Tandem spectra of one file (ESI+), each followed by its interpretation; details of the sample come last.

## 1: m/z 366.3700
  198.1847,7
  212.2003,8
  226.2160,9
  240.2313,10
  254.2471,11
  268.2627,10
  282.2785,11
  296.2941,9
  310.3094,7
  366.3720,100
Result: Tentatively N-pentylnonadec-9-enamide, CCCCCCCCCC=CCCCCCCCC(=O)NCCCCC or a related isomer (C24H47NO, [M+H]+). Class: Fatty Acyls. Confidence 0.52. RT 29.8 min.
Fragment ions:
  198.1847 C12H24NO+
  212.2003 C13H26NO+
  226.2160 C14H28NO+
  240.2313 C15H30NO+
  254.2471 C16H32NO+
  268.2627 C17H34NO+ (C7H14 lost)
  282.2785 C18H36NO+ (C6H12 lost)
  296.2941 C19H38NO+ (C5H10 lost)
  310.3094 C20H40NO+ (C4H8 lost)
  366.3720 C24H48NO+ (precursor)

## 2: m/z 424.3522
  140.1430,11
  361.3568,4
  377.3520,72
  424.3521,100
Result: Formula candidates: C24H46N3O3+ (94% of fragment height). Small ions: 140.1430 C9H18N+. RT 29.9 min.

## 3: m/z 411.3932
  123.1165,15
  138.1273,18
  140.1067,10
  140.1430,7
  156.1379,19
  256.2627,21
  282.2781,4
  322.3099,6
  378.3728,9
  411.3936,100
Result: Best ion formula, uncertain: C25H51N2O2+. Confidence 0.63. RT 29.9 min.
Fragment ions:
  123.1165 C9H15+
  138.1273 C9H16N+
  140.1067 C8H14NO+
  140.1430 C9H18N+
  156.1379 C9H18NO+
  256.2627 C16H34NO+
  282.2781 C18H36NO+
  322.3099 C21H40NO+ (C4H11NO lost)
  411.3936 C25H51N2O2+ (precursor)
Candidates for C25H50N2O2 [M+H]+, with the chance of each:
  CCCCCCCCCCCCCCCC(=O)NC1CC(C)(C)N(O)C(C)(C)C1, p=0.15
  CCCCCCCCCCCC(=O)N(CCCC)C1CC(C)(C)N(O)C(C)(C)C1, p=0.05
  not listed, p=0.80

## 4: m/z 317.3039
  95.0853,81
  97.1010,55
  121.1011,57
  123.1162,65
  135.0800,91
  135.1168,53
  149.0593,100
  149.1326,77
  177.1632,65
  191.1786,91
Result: Best ion formula, uncertain: C19H41O3+. This scan alone may not settle the call. RT 30.0 min.

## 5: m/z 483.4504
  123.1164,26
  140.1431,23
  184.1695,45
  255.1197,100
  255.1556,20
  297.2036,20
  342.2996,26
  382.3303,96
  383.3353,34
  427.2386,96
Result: Small ions: 140.1431 C9H18N+, 123.1164 C9H15+. RT 30.1 min.

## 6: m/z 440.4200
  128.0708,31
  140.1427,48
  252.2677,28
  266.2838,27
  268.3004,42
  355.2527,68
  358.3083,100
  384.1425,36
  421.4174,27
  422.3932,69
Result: Small ions: 140.1427 C9H18N+, 128.0708 C6H10NO2+. RT 30.1 min.

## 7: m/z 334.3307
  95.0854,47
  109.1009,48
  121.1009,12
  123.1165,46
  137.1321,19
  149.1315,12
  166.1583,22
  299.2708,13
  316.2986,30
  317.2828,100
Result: Small ions: 123.1165 C9H15+, 121.1009 C9H13+, 109.1009 C8H13+, 95.0854 C7H11+. RT 30.2 min.

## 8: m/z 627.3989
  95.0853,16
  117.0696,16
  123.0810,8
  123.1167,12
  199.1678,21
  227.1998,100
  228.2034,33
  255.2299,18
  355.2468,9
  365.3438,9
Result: Small ions: 123.1167 C9H15+, 123.0810 C8H11O+, 117.0696 C9H9+, 95.0853 C7H11+. RT 30.2 min.

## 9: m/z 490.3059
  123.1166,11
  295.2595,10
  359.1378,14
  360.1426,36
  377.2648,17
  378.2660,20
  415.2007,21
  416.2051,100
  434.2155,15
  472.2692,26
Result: Best ion formula, uncertain: C28H45NO4P+. This ion alone may not settle the call. RT 30.3 min.

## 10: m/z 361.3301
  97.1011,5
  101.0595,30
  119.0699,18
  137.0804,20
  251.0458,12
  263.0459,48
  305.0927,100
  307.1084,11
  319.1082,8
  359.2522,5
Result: Small ions: 119.0699 C5H11O3+, 97.1011 C7H13+. RT 30.4 min.

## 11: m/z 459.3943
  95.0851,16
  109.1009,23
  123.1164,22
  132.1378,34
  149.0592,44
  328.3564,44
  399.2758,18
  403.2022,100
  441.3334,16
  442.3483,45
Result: Small ions: 132.1378 C7H18NO+, 123.1164 C9H15+, 109.1009 C8H13+, 95.0851 C7H11+. RT 30.6 min.

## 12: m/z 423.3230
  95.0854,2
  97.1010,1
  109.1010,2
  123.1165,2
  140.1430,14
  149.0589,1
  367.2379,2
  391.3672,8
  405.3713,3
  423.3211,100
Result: Best ion formula, uncertain: C27H44NaO2+. This ion alone may not settle the call. RT 30.6 min.

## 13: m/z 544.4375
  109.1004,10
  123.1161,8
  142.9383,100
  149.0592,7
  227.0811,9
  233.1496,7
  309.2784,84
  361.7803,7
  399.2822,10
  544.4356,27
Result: Best ion formula, uncertain: C34H58NO4+. This scan alone may not settle the call. RT 30.7 min.

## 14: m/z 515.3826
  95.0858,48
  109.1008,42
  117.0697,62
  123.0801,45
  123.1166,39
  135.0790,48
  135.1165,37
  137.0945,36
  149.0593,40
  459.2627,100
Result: Small ions: 135.1165 C10H15+, 123.1166 C9H15+, 117.0697 C9H9+, 109.1008 C8H13+, 95.0858 C7H11+. RT 30.8 min.

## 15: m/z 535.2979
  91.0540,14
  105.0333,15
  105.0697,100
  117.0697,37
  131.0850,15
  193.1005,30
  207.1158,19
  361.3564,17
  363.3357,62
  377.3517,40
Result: Small ions: 131.0850 C10H11+, 117.0697 C9H9+, 105.0697 C8H9+, 91.0540 C7H7+. RT 30.8 min.

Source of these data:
Sample origin: Homo sapiens
MS platform: LTQ Orbitrap Velos
Sample: method: lipidomics LC-MS/MS positive mode, HSS T3 column, LTQ Orbitrap Velos; material: primary human airway epithelial cells; time: 48 h; treatment: mock infection
Title: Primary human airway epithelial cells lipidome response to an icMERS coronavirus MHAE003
